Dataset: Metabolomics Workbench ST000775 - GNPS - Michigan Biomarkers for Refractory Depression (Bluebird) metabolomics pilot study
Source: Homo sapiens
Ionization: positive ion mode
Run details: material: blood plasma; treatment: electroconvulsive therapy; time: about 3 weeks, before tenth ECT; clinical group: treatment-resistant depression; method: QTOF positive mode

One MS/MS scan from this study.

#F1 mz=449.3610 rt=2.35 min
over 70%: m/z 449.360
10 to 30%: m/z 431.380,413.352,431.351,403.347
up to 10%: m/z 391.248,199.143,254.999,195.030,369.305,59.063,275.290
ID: Best ion formula, uncertain: C28H49O4+. This scan alone may not settle the call.
